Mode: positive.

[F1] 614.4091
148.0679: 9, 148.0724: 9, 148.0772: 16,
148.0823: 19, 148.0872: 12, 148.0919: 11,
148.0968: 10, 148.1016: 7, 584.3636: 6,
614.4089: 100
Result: No confident formula. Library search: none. Elutes at 15.7 min.

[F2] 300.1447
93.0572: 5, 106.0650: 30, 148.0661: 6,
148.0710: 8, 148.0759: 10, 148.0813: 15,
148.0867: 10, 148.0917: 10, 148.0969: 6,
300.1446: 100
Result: Fragments with one fitting formula: 106.0650 C7H8N+. No confident formula. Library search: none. Elutes at 15.7 min.

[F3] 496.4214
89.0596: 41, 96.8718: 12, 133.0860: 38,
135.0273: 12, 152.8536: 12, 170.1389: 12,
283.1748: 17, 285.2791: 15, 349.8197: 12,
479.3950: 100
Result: Tentative composition C26H58NO7+. The call may need more than this one scan. Elutes at 15.8 min.
Possible structures for C26H54O7 [M+NH4]+ (probability): 3,6,9,12,15,18-Hexaoxadotriacontan-1-ol, CCCCCCCCCCCCCCOCCOCCOCCOCCOCCOCCO 27% | none of these 73%
Assigned peaks: 283.1748 C12H27O7+ | 479.3950 C26H55O7+ (loss of NH3)

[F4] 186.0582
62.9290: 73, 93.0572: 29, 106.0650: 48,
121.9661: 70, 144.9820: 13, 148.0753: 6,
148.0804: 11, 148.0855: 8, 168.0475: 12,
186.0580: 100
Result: Likely metal adduct ion. Elutes at 15.8 min.

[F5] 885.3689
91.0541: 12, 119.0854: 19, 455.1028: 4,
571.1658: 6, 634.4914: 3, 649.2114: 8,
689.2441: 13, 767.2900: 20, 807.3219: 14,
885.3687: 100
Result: Tentatively CC(C)(c1ccccc1)c1ccc(OP2(=O)OCC3(CO2)COP(=O)(Oc2ccc(C(C)(C)c4ccccc4)cc2C(C)(C)c2ccccc2)OC3)c(C(C)(C)c2ccccc2)c1 (C53H58O8P2, [M+H]+). Elutes at 15.8 min.
Possible structures for C53H58O8P2 [M+H]+ (probability): CC(C)(c1ccccc1)c1ccc(OP2(=O)OCC3(CO2)COP(=O)(Oc2ccc(C(C)(C)c4ccccc4)cc2C(C)(C)c2ccccc2)OC3)c(C(C)(C)c2ccccc2)c1 65% | none of these 35%
Assigned peaks: 91.0541 C7H7+ | 119.0854 C9H11+ | 649.2114 C35H39O8P2+ | 807.3219 C47H53O8P2+ (loss of C6H6) | 885.3687 C53H59O8P2+ (precursor)

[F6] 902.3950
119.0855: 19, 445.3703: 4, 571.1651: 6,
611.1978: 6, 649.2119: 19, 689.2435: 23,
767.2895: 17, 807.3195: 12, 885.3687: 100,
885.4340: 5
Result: Tentative composition C53H62NO8P2+. This ion alone may not settle the call. Elutes at 15.9 min.
Assigned peaks: 119.0855 C9H11+ | 611.1978 C39H32O5P+ | 689.2435 C38H43O8P2+ | 767.2895 C44H49O8P2+ | 807.3195 C47H53O8P2+ (loss of C6H9N) | 885.3687 C53H59O8P2+ (loss of NH3)

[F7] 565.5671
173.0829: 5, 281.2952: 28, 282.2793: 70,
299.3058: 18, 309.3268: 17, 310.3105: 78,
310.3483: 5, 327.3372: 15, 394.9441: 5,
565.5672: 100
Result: [M+H]+ of C36H72N2O2; probably N-[2-(hexadecanoylamino)ethyl]octadecanamide, CCCCCCCCCCCCCCCCCC(=O)NCCNC(=O)CCCCCCCCCCCCCCC or a near isomer. Elutes at 15.9 min.
Possible structures for C36H72N2O2 [M+H]+ (probability): N-[2-(hexadecanoylamino)ethyl]octadecanamide, CCCCCCCCCCCCCCCCCC(=O)NCCNC(=O)CCCCCCCCCCCCCCC 72% | none of these 28%
Assigned peaks: 281.2952 C18H37N2+ | 282.2793 C18H36NO+ | 299.3058 C18H39N2O+ | 309.3268 C20H41N2+ | 310.3105 C20H40NO+ | 327.3372 C20H43N2O+ | 565.5672 C36H73N2O2+ (precursor)

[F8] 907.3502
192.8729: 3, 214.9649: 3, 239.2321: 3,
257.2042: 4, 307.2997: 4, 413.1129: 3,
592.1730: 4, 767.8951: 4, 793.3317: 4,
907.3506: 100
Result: Tentative composition C53H58NaO8P2+. This ion alone may not settle the call. Elutes at 15.9 min.

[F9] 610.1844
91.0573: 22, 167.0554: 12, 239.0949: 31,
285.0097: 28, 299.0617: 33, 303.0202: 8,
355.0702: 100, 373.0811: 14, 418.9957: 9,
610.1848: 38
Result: Likely siloxane background ion. Elutes at 16.0 min.

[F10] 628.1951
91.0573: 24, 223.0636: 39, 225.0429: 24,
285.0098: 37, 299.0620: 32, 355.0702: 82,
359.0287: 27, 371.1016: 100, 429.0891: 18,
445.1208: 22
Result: Likely siloxane background ion. Elutes at 16.0 min.

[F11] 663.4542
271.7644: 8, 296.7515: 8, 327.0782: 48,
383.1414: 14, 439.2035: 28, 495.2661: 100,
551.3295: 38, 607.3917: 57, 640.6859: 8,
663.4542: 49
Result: Likely Tris(2,4-di-tert-butylphenyl)phosphate, CC(C)(C)c1ccc(OP(=O)(Oc2ccc(C(C)(C)C)cc2C(C)(C)C)Oc2ccc(C(C)(C)C)cc2C(C)(C)C)c(C(C)(C)C)c1 (C42H63O4P, [M+H]+). Elutes at 16.2 min.
Possible structures for C42H63O4P [M+H]+ (probability): Tris(2,4-di-tert-butylphenyl)phosphate, CC(C)(C)c1ccc(OP(=O)(Oc2ccc(C(C)(C)C)cc2C(C)(C)C)Oc2ccc(C(C)(C)C)cc2C(C)(C)C)c(C(C)(C)C)c1 74% | tris(3,5-ditert-butylphenyl) phosphate, CC(C)(C)c1cc(OP(=O)(Oc2cc(C(C)(C)C)cc(C(C)(C)C)c2)Oc2cc(C(C)(C)C)cc(C(C)(C)C)c2)cc(C(C)(C)C)c1 4% | none of these 22%
Assigned peaks: 327.0782 C18H16O4P+ | 383.1414 C22H24O4P+ | 439.2035 C26H32O4P+ | 495.2661 C30H40O4P+ | 551.3295 C34H48O4P+ | 607.3917 C38H56O4P+ (loss of C4H8) | 663.4542 C42H64O4P+ (precursor)

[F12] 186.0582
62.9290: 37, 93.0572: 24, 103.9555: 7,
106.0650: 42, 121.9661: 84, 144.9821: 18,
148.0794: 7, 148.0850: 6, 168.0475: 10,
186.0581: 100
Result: Likely metal adduct ion. Elutes at 16.2 min.

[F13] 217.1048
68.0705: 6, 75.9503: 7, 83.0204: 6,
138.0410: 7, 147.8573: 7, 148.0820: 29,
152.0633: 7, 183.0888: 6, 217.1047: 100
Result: No confident formula. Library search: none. Elutes at 16.4 min.

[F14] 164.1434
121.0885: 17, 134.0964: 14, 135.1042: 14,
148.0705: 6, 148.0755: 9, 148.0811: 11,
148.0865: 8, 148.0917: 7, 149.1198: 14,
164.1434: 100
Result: Ion formula C11H18N+; adduct and structure open. Elutes at 16.4 min.

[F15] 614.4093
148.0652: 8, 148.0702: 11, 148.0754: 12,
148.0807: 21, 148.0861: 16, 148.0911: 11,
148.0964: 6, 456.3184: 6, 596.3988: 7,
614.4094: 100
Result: Losses from the precursor: H2O to 596.3988. No confident formula. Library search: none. Elutes at 16.4 min.

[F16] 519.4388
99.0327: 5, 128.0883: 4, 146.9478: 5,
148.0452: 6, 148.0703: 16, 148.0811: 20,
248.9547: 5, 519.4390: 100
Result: No confident formula. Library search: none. Elutes at 16.5 min.

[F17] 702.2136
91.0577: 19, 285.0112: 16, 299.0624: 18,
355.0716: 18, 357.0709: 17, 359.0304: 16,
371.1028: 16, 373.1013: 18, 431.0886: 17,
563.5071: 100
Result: Likely siloxane background ion. A better scan would help confirm this. Elutes at 16.5 min.

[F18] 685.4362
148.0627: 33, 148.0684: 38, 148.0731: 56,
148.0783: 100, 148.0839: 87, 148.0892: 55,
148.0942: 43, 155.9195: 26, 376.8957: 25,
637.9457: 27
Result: Tentative composition C42H63NaO4P+. This ion alone may not settle the call. Much of the strong signal is not assigned to this ion. Elutes at 16.7 min.

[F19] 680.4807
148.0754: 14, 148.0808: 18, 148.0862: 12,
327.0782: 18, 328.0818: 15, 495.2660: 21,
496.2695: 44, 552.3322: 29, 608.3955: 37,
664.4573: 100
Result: Tentative composition C42H67NO4P+. A better scan would help confirm this. Elutes at 16.7 min.

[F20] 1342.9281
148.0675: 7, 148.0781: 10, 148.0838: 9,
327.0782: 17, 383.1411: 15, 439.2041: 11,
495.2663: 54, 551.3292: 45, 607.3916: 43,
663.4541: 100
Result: Tentative composition C84H130NO8P2+. This ion alone may not settle the call. Much of the strong signal is not assigned to this ion. Elutes at 16.7 min.

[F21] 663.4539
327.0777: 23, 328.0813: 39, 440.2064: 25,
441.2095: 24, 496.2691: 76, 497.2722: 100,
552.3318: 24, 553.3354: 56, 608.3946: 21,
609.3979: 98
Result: C42H64O4P+; most likely C42H63O4P as [M+H]+. No structure assigned. Much of the strong signal is not assigned to this ion. Elutes at 16.8 min.

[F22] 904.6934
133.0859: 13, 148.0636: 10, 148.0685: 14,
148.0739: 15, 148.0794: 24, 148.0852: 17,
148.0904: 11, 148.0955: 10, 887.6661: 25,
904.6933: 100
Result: Tentative composition C46H98NO15+. The call may need more than this one scan. Elutes at 16.9 min.

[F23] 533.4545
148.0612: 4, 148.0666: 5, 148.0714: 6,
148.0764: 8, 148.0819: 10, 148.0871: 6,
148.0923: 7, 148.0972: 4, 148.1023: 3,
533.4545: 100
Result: Ion formula C32H62NaO4+; adduct and structure open. This ion alone may not settle the call. Elutes at 16.9 min.

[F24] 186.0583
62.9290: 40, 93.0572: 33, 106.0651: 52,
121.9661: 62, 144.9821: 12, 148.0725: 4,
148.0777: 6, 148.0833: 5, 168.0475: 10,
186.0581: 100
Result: Likely metal adduct ion. Elutes at 16.9 min.

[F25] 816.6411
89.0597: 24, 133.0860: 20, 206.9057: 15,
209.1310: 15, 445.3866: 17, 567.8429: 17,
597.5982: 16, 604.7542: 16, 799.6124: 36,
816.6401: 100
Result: Tentative composition C42H90NO13+. Elutes at 16.9 min.

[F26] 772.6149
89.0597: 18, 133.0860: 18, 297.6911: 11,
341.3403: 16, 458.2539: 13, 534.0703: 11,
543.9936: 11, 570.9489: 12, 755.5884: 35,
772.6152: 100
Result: Tentative composition C40H86NO12+. Elutes at 16.9 min.

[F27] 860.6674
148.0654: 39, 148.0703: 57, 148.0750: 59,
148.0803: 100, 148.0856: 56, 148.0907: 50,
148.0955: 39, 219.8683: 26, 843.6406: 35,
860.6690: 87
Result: Losses from the precursor: NH3 to 843.6406. No confident formula. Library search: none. Elutes at 16.9 min.

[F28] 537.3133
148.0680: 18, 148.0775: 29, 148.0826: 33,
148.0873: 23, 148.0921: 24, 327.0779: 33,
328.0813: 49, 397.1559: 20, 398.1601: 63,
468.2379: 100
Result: Tentative composition C33H46O4P+. A better scan would help confirm this. Much of the strong signal is not assigned to this ion. Elutes at 16.9 min.

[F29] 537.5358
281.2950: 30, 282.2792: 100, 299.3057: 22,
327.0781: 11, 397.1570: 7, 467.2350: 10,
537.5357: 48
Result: C34H69N2O2+; most likely C34H68N2O2 as [M+H]+. No structure assigned. A better scan would help confirm this. Elutes at 17.0 min.
Possible structures for C34H68N2O2 [M+H]+ (probability): N-[2-(hexadecanoylamino)ethyl]hexadecanamide, CCCCCCCCCCCCCCCC(=O)NCCNC(=O)CCCCCCCCCCCCCCC 31% | 2-hexyl-N-[2-(2-hexyldecanoylamino)ethyl]decanamide, CCCCCCCCC(CCCCCC)C(=O)NCCNC(=O)C(CCCCCC)CCCCCCCC 3% | none of these 66%
Assigned peaks: 281.2950 C18H37N2+ | 282.2792 C18H36NO+ | 299.3057 C18H39N2O+ | 537.5357 C34H69N2O2+ (precursor)

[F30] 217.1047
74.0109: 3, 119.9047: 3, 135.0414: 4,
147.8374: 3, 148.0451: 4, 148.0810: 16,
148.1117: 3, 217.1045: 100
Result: No confident formula. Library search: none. Elutes at 17.0 min.

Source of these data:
Organism: Escherichia coli
MS platform: Orbitrap Fusion Lumos
Preparation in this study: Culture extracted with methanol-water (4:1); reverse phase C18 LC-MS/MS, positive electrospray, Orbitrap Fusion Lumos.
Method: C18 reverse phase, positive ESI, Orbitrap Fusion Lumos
Material: bacterial culture
Bile acid set: conjugated (TG)
Treatment: untreated
Strain: BL21(DE3)
Extract: methanol-water (4:1)
Genotype: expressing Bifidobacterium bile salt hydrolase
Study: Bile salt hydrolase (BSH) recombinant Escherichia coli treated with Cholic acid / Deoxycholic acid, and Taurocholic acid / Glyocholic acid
